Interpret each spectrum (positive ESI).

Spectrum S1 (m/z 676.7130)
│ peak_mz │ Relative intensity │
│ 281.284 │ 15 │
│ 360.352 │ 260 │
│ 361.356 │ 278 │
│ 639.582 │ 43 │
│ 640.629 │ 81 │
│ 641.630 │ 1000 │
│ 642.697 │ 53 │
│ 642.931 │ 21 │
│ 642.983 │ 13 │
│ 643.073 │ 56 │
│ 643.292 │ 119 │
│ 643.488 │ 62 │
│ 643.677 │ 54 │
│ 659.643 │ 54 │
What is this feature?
Reads as inorganic or metal-containing ion. Confidence 0.80. Retention time: 9.3 min.

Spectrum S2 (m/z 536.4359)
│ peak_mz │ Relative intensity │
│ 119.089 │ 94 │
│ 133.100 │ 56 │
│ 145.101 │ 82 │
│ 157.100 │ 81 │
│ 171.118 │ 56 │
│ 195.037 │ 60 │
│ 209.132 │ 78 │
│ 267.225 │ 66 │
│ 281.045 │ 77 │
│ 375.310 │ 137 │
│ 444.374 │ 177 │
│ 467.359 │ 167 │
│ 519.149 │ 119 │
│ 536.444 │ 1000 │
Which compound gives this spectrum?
Small ions: 171.118 C13H15+. Retention time: 9.5 min.

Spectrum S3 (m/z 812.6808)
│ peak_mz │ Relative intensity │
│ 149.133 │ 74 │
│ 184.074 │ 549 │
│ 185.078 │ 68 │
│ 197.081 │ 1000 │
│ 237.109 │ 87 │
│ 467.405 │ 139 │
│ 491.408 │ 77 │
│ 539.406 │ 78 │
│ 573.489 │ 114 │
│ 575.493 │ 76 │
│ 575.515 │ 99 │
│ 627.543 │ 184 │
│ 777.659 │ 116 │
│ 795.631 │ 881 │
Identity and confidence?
Small ions: 149.133 C11H17+. Retention time: 9.5 min.

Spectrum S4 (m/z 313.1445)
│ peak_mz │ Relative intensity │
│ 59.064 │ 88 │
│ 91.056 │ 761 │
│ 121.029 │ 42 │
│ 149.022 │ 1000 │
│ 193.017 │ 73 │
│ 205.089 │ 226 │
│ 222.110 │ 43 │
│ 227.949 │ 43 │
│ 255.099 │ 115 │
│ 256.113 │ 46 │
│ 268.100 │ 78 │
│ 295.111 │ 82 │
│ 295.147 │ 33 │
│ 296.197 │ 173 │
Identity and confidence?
Best ion formula, uncertain: C19H21O4+. A better scan would help confirm this. Retention time: 9.6 min.

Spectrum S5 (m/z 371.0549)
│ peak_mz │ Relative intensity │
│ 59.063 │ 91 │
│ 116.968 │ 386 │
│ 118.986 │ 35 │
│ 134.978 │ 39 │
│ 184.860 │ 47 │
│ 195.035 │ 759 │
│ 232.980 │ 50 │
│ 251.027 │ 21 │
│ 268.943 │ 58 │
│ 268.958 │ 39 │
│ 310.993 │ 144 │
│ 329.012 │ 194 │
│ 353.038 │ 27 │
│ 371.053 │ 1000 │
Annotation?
Reads as metal adduct ion. Confidence 0.78. Retention time: 9.6 min.

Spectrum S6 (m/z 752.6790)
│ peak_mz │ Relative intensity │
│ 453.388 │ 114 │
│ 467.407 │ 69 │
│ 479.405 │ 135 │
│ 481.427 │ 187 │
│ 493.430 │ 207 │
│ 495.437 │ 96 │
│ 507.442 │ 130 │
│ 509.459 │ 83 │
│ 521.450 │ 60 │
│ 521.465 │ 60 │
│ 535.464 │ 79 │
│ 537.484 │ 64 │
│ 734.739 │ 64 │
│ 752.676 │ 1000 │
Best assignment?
Ion formula C46H90NO6+; adduct and structure open. A better scan would help confirm this. Retention time: 9.7 min.

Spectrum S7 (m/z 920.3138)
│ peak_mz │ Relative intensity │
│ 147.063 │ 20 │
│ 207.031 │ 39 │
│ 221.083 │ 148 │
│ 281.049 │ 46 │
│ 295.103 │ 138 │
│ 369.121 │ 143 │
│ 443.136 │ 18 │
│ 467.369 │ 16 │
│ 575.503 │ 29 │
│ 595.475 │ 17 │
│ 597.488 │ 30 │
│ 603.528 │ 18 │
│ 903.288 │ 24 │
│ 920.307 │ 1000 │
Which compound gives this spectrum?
Reads as siloxane background ion. Confidence 0.95. Retention time: 9.7 min.

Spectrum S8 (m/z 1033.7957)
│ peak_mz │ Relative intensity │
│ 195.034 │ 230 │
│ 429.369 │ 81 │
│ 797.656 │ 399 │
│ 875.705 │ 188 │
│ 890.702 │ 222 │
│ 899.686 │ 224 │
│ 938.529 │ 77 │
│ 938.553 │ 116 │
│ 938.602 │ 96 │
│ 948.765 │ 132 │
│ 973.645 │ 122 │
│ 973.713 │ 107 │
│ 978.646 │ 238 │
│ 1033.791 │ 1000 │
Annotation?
Best ion formula, uncertain: C67H105N2O6+. Another ion of the same compound would help confirm this. Confidence 0.66. Retention time: 9.9 min.
Annotated peaks: 429.369: C24H49N2O4+; 890.702: C60H92NO4+; 899.686: C57H91N2O6+; 973.713: C64H95NO6+•; 1033.791: C67H105N2O6+ (precursor)

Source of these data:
Source: Homo sapiens
Clinical group: treatment-resistant depression
Treatment: electroconvulsive therapy
Time: baseline before first ECT
Material: blood plasma
Method: QTOF positive mode
Study: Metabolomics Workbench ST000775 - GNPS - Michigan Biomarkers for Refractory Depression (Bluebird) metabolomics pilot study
